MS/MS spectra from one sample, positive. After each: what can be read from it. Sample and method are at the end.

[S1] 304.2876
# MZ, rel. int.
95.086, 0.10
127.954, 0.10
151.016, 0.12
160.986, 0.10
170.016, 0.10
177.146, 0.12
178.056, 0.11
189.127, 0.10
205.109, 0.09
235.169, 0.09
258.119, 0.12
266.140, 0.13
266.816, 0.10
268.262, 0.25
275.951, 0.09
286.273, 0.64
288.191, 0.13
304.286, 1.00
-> Tentative composition C17H38NO3+. This scan alone may not settle the call. Eluted at 5.1 min.

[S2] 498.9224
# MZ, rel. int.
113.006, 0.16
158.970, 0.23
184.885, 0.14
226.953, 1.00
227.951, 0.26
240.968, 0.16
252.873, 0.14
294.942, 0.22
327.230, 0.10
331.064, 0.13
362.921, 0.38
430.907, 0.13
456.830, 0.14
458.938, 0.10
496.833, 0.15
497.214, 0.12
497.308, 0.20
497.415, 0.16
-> Reads as inorganic or metal-containing ion. Estimated probability 0.65. Eluted at 9.5 min.

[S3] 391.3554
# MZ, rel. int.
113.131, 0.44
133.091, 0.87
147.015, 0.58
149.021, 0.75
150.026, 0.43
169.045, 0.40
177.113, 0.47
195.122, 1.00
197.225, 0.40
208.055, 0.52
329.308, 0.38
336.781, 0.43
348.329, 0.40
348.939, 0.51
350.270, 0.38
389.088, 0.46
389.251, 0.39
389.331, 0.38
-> Tentative composition C24H48NaO2+. This ion alone may not settle the call. Some main peaks are unassigned, so the spectrum may be mixed. Eluted at 7.6 min.

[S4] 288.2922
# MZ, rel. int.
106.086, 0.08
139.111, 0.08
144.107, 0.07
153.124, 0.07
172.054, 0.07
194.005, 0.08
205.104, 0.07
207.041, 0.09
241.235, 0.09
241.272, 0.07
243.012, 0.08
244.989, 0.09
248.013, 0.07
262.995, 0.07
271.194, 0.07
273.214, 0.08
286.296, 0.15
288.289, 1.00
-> Tentative composition C17H38NO2+. This scan alone may not settle the call. Eluted at 4.7 min.

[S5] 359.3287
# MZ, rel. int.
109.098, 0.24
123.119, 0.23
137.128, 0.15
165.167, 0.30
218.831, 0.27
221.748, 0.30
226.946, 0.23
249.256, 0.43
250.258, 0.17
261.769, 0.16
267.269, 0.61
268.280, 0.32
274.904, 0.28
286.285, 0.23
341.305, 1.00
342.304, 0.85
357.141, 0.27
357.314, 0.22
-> Tentative composition C20H43N2O3+. Some main peaks are unassigned, so the spectrum may be mixed. Eluted at 8.0 min.

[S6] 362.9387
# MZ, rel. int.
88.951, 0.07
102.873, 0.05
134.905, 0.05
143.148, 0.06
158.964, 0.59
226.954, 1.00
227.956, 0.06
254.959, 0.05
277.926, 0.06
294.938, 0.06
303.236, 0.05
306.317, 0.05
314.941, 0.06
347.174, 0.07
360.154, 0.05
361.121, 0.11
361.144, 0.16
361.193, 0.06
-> Reads as inorganic or metal-containing ion. Estimated probability 0.80. Eluted at 9.7 min.

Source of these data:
Study organism: Homo sapiens
Mass spectrometer: maXis
Preparation in this study: Moist swabs (50% ethanol), extracted in ethanol-water (1:1); reverse-phase C18 LC, ESI positive, Bruker maXis Impact MS/MS.
Study design: Skin swabs from many body sites of two healthy volunteers were analysed by LC-MS/MS to map the molecular composition of the skin surface in 3D. Beauty products used by the subjects and blanks are also included.
Data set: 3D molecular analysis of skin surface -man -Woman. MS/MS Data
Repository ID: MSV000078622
